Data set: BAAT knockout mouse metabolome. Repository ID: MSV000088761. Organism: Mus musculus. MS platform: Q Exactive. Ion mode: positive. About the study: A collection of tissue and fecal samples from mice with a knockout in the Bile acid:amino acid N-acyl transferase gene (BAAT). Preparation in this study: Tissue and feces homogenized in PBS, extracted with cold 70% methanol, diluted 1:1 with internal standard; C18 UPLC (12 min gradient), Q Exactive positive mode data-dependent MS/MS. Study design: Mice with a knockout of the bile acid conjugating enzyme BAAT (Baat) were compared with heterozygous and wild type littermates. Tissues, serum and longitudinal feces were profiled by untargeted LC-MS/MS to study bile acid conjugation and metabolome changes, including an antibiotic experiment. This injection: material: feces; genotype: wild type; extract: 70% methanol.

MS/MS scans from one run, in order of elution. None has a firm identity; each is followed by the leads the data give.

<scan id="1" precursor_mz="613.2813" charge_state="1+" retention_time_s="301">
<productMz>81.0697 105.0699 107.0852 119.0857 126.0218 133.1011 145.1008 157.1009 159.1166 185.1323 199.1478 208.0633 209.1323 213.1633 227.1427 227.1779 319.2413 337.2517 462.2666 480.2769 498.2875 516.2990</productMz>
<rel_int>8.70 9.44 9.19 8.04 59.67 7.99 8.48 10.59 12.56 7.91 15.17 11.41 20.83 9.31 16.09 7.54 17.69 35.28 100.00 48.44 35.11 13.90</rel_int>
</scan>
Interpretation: Ion formula C26H49N2O10S2+; adduct and structure open. Class: Steroids and steroid derivatives.
Fragment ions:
- 81.0697: C6H9+
- 105.0699: C8H9+
- 107.0852: C8H11+
- 119.0857: C9H11+
- 126.0218: C2H8NO3S+
- 133.1011: C10H13+
- 145.1008: C11H13+
- 157.1009: C12H13+
- 159.1166: C12H15+
- 185.1323: C14H17+
- 199.1478: C15H19+
- 208.0633: C7H14NO4S+
- 213.1633: C16H21+
- 227.1427: C16H19O+
- 516.2990: C26H46NO7S+

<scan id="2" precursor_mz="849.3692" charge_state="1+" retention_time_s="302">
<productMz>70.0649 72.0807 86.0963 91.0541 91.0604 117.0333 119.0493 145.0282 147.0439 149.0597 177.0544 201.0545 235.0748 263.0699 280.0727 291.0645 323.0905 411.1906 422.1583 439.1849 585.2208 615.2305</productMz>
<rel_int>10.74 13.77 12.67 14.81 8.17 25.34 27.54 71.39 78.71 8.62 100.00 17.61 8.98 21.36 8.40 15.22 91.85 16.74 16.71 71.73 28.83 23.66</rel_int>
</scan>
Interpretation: Ion C47H53N4O11+, likely [M+H]+ of C47H52N4O11; structure open. This scan alone may not settle the call.
Fragment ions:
- 70.0649: C4H8N+
- 72.0807: C4H10N+
- 86.0963: C5H12N+
- 91.0541: C7H7+
- 117.0333: C8H5O+
- 119.0493: C8H7O+
- 145.0282: C9H5O2+
- 147.0439: C9H7O2+
- 149.0597: C9H9O2+
- 177.0544: C10H9O3+
- 201.0545: C12H9O3+
- 235.0748: C16H11O2+
- 263.0699: C17H11O3+
- 291.0645: C18H11O4+
- 323.0905: C19H15O5+
- 411.1906: C23H27N2O5+
- 422.1583: C24H24NO6+
- 439.1849: C24H27N2O6+

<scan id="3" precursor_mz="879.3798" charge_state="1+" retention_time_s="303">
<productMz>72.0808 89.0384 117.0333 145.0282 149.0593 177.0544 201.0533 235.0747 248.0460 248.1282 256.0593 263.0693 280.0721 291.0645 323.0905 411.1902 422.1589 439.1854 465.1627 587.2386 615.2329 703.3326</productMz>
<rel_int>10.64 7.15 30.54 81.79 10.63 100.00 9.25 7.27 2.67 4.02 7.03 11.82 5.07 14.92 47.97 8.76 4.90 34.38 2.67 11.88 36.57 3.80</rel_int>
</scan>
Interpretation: Ion C48H55N4O12+, likely [M+H]+ of C48H54N4O12; structure open.
Fragment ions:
- 72.0808: C4H10N+
- 89.0384: C7H5+
- 117.0333: C8H5O+
- 145.0282: C9H5O2+
- 149.0593: C9H9O2+
- 177.0544: C10H9O3+
- 235.0747: C16H11O2+
- 248.1282: C14H18NO3+
- 256.0593: C14H10NO4+
- 263.0693: C17H11O3+
- 280.0721: C15H10N3O3+
- 291.0645: C18H11O4+
- 323.0905: C19H15O5+
- 411.1902: C23H27N2O5+
- 422.1589: C24H24NO6+
- 439.1854: C24H27N2O6+
- 587.2386: C33H35N2O8+
- 615.2329: C34H35N2O9+
